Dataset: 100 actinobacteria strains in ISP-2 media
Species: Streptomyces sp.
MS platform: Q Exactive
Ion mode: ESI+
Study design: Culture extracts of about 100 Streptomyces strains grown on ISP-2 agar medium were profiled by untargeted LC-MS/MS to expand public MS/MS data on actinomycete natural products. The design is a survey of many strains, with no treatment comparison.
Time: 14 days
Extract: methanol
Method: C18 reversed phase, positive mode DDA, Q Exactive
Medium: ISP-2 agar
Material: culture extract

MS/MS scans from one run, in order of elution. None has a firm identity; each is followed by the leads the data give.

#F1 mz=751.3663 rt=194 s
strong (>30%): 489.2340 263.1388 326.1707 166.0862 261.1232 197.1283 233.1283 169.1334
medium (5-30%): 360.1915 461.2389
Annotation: Likely CC(C)C(NC(=O)C1CCCN1C(=O)C(N)Cc1ccc(O)cc1)C(=O)NC(CCC(=O)O)C(=O)N1CCCC1C(=O)NC(Cc1ccccc1)C(=O)O or a close isomer (C38H50N6O10, [M+H]+). (p = 0.79).
Structure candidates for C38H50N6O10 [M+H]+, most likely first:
  CC(C)C(NC(=O)C1CCCN1C(=O)C(N)Cc1ccc(O)cc1)C(=O)NC(CCC(=O)O)C(=O)N1CCCC1C(=O)NC(Cc1ccccc1)C(=O)O, p=0.79
  something else, p=0.21
Peak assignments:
  166.0862 = C9H12NO2+
  169.1334 = C9H17N2O+
  197.1283 = C10H17N2O2+
  233.1283 = C13H17N2O2+
  261.1232 = C14H17N2O3+
  263.1388 = C14H19N2O3+
  326.1707 = C15H24N3O5+
  360.1915 = C19H26N3O4+
  489.2340 = C24H33N4O7+

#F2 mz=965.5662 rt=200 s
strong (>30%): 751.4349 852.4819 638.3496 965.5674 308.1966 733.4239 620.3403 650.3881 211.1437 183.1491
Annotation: Ion C45H77N10O13+, likely [M+H]+ of C45H76N10O13; structure open. Likely class: Polypeptides. (p = 0.85).
Structure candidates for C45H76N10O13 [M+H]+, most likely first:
  CCC(C)C(N)C(=O)N1CCCC1C(=O)N1CCCC1C(=O)NC(CC(C)C)C(=O)NC(C(=O)NC(CCC(N)=O)C(=O)NC(C(=O)N1CCCC1C(=O)NC(C(=O)O)C(C)C)C(C)O)C(C)O, p=0.51
  something else, p=0.49
Peak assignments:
  183.1491 = C10H19N2O+
  211.1437 = C11H19N2O2+
  308.1966 = C16H26N3O3+
  965.5674 = precursor

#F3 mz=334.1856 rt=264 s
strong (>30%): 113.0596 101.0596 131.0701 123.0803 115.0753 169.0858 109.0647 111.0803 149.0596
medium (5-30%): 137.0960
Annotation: Ion C15H28NO7+, likely [M+NH4]+ of C15H24O7; structure open. A better scan would help confirm this. (p = 0.80).
Peak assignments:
  101.0596 = C5H9O2+
  109.0647 = C7H9O+
  111.0803 = C7H11O+
  113.0596 = C6H9O2+
  115.0753 = C6H11O2+
  123.0803 = C8H11O+
  131.0701 = C6H11O3+
  137.0960 = C9H13O+
  149.0596 = C9H9O2+
  169.0858 = C9H13O3+

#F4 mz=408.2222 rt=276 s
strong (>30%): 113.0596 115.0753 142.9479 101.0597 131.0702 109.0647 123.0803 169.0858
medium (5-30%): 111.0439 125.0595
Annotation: Ion C18H34NO9+, likely [M+NH4]+ of C18H30O9; structure open. (p = 0.75).
Peak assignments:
  101.0597 = C5H9O2+
  109.0647 = C7H9O+
  111.0439 = C6H7O2+
  113.0596 = C6H9O2+
  115.0753 = C6H11O2+
  123.0803 = C8H11O+
  125.0595 = C7H9O2+
  131.0702 = C6H11O3+
  169.0858 = C9H13O3+

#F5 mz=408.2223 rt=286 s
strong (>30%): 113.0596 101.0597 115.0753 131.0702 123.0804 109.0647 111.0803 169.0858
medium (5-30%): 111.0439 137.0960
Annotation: Ion C18H34NO9+, likely [M+NH4]+ of C18H30O9; structure open. (p = 0.76).
Peak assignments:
  101.0597 = C5H9O2+
  109.0647 = C7H9O+
  111.0439 = C6H7O2+
  111.0803 = C7H11O+
  113.0596 = C6H9O2+
  115.0753 = C6H11O2+
  123.0804 = C8H11O+
  131.0702 = C6H11O3+
  137.0960 = C9H13O+
  169.0858 = C9H13O3+

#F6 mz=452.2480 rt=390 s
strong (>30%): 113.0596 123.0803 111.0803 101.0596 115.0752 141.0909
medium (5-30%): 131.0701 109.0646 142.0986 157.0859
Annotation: Ion formula probably C20H38NO10+. (p = 0.55).
Peak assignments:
  101.0596 = C5H9O2+
  109.0646 = C7H9O+
  111.0803 = C7H11O+
  113.0596 = C6H9O2+
  115.0752 = C6H11O2+
  123.0803 = C8H11O+
  131.0701 = C6H11O3+
  141.0909 = C8H13O2+
  157.0859 = C8H13O3+

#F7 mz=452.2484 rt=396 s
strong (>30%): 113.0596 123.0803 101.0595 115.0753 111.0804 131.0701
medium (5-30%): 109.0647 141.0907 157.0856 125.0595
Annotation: Ion formula probably C20H38NO10+. (p = 0.55).
Peak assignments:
  101.0595 = C5H9O2+
  109.0647 = C7H9O+
  111.0804 = C7H11O+
  113.0596 = C6H9O2+
  115.0753 = C6H11O2+
  123.0803 = C8H11O+
  125.0595 = C7H9O2+
  131.0701 = C6H11O3+
  141.0907 = C8H13O2+
  157.0856 = C8H13O3+

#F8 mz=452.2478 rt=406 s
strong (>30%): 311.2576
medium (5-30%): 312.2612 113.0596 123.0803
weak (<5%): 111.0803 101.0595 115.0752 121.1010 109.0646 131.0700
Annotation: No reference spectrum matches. Tentative formulas, best first: C20H38NO10+ 0.45.

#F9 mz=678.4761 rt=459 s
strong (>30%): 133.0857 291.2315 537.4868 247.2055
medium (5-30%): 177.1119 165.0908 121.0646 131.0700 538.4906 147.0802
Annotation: Tentatively CCCCCCCCCc1ccc(OCCOCCOCCOCCOCCOCCOCCOCCOCCOCCO)cc1 or a related isomer (C35H64O11, [M+NH4]+). Likely class: Phenol ethers. (p = 0.52).
Structure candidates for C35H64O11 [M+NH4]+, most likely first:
  CCCCCCCCCc1ccc(OCCOCCOCCOCCOCCOCCOCCOCCOCCOCCO)cc1, p=0.20
  CCCCCC(C)(CC)c1ccc(OCCOCCOCCOCCOCCOCCOCCOCCOCCOCCO)cc1, p=0.03
  something else, p=0.77
Peak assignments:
  121.0646 = C8H9O+
  131.0700 = C6H11O3+
  133.0857 = C6H13O3+
  147.0802 = C10H11O+
  165.0908 = C10H13O2+
  177.1119 = C8H17O4+
  247.2055 = C17H27O+
  291.2315 = C19H31O2+
  537.4868 = C34H65O4+

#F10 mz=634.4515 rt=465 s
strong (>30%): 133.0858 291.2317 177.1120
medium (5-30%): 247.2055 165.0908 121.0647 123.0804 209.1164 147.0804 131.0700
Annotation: Tentatively Nonoxynol-9, CCCCCCCCCc1ccc(OCCOCCOCCOCCOCCOCCOCCOCCOCCO)cc1 (C33H60O10, [M+NH4]+). Likely class: Phenol ethers. (p = 0.63).
Structure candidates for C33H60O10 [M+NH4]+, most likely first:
  Nonoxynol-9, CCCCCCCCCc1ccc(OCCOCCOCCOCCOCCOCCOCCOCCOCCO)cc1, p=0.63
  CCC(C)CC(C)(CC)c1ccc(OCCOCCOCCOCCOCCOCCOCCOCCOCCO)cc1, p=0.06
  CCC(C)CCC(CC)c1ccc(OCCOCCOCCOCCOCCOCCOCCOCCOCCO)cc1, p=0.05
  CCCCCCC(C)(C)c1ccc(OCCOCCOCCOCCOCCOCCOCCOCCOCCO)cc1, p=0.04
  something else, p=0.22
Peak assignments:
  121.0647 = C8H9O+
  123.0804 = C8H11O+
  131.0700 = C6H11O3+
  133.0858 = C6H13O3+
  147.0804 = C10H11O+
  165.0908 = C10H13O2+
  177.1120 = C8H17O4+
  209.1164 = C12H17O3+
  247.2055 = C17H27O+
  291.2317 = C19H31O2+

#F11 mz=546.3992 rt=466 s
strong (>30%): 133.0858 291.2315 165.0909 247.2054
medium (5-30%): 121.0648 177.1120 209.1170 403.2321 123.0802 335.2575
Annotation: Tentatively CCCCCCCCCc1ccc(OCCOCCOCCOCCOCCOCCOCCO)cc1 or a related isomer (C29H52O8, [M+NH4]+). (p = 0.51).
Structure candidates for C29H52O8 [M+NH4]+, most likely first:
  CCCCCCCCCc1ccc(OCCOCCOCCOCCOCCOCCOCCO)cc1, p=0.21
  CCCCCCC(C)(C)c1ccc(OCCOCCOCCOCCOCCOCCOCCO)cc1, p=0.17
  something else, p=0.62
Peak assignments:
  121.0648 = C8H9O+
  123.0802 = C8H11O+
  165.0909 = C10H13O2+
  209.1170 = C12H17O3+
  247.2054 = C17H27O+
  291.2315 = C19H31O2+
  403.2321 = C20H35O8+

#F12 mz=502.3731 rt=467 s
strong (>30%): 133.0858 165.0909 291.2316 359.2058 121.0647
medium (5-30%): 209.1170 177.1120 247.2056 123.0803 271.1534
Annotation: Tentatively CCCCCCCCCc1ccc(OCCOCCOCCOCCOCCOCCO)cc1 or a related isomer (C27H48O7, [M+NH4]+). Likely class: Benzene and substituted derivatives. (p = 0.51).
Structure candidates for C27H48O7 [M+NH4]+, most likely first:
  CCCCCCCCCc1ccc(OCCOCCOCCOCCOCCOCCO)cc1, p=0.37
  CCCCCCC(C)(C)c1ccc(OCCOCCOCCOCCOCCOCCO)cc1, p=0.29
  CCC(C)CCC(CC)c1ccc(OCCOCCOCCOCCOCCOCCO)cc1, p=0.04
  something else, p=0.30
Peak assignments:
  121.0647 = C8H9O+
  123.0803 = C8H11O+
  165.0909 = C10H13O2+
  209.1170 = C12H17O3+
  247.2056 = C17H27O+
  271.1534 = C14H23O5+
  359.2058 = C18H31O7+

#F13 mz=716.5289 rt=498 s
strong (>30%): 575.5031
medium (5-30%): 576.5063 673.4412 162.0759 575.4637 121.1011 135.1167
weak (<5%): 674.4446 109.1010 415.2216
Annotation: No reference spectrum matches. Formula: undetermined. By mass alone: 135.1167 C10H15+, 121.1011 C9H13+.

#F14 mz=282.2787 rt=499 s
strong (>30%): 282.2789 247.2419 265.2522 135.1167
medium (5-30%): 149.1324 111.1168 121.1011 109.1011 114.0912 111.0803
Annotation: Tentatively the lipid FA 18:1 amide (C18H35NO, [M+H]+). (p = 0.52).
Peak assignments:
  109.1011 = C8H13+
  111.0803 = C7H11O+
  111.1168 = C8H15+
  114.0912 = C6H12NO+
  121.1011 = C9H13+
  135.1167 = C10H15+
  149.1324 = C11H17+
  247.2419 = C18H31+
  265.2522 = C18H33O+
  282.2789 = precursor

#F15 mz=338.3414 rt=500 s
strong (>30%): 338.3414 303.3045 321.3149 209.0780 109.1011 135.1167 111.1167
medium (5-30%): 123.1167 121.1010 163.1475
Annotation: Tentatively the lipid FA 22:1 amide (C22H43NO, [M+H]+). (p = 0.58).
Peak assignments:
  109.1011 = C8H13+
  111.1167 = C8H15+
  121.1010 = C9H13+
  123.1167 = C9H15+
  135.1167 = C10H15+
  163.1475 = C12H19+
  303.3045 = C22H39+
  321.3149 = C22H41O+
  338.3414 = precursor

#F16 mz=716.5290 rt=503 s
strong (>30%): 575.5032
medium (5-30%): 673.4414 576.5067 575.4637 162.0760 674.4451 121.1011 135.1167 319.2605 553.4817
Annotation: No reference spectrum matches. Formula: undetermined. By mass alone: 135.1167 C10H15+, 121.1011 C9H13+.

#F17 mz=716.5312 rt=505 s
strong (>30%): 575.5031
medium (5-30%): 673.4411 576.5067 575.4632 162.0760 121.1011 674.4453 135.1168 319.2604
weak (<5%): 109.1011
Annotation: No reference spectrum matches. Formula: undetermined. By mass alone: 135.1168 C10H15+, 121.1011 C9H13+.

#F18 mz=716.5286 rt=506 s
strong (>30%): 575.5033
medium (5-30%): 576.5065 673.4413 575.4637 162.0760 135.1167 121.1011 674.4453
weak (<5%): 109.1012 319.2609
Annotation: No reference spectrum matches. Formula: undetermined. By mass alone: 135.1167 C10H15+, 121.1011 C9H13+.

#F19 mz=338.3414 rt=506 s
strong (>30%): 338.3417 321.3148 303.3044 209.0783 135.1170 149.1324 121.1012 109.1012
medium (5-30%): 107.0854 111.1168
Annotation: Tentatively the lipid FA 22:1 amide (C22H43NO, [M+H]+). (p = 0.58).
Peak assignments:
  107.0854 = C8H11+
  109.1012 = C8H13+
  111.1168 = C8H15+
  121.1012 = C9H13+
  135.1170 = C10H15+
  149.1324 = C11H17+
  303.3044 = C22H39+
  321.3148 = C22H41O+
  338.3417 = precursor

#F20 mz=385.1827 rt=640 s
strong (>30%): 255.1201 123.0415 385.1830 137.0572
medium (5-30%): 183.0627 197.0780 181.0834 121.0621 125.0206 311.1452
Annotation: Ion formula probably C17H30NaO8+. (p = 0.60).
Peak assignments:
  121.0621 = C6H10NaO+
  123.0415 = C5H8NaO2+
  125.0206 = C4H6NaO3+
  137.0572 = C6H10NaO2+
  181.0834 = C8H14NaO3+
  183.0627 = C7H12NaO4+
  197.0780 = C8H14NaO4+
  255.1201 = C11H20NaO5+
  311.1452 = C14H24NaO6+
  385.1830 = precursor

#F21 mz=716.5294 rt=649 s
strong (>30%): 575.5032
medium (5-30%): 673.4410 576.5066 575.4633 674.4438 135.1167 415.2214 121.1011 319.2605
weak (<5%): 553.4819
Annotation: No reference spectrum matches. Formula: undetermined. By mass alone: 135.1167 C10H15+, 121.1011 C9H13+.

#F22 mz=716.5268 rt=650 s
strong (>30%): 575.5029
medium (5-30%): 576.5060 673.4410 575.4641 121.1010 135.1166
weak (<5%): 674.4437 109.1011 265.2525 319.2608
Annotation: Ion formula probably C39H75NO8P+. Likely class: Glycerophospholipids. A better scan would help confirm this. (p = 0.89).
Peak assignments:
  121.1010 = C9H13+
  135.1166 = C10H15+
  575.4641 = C36H63O5+
  575.5029 = C37H67O4+
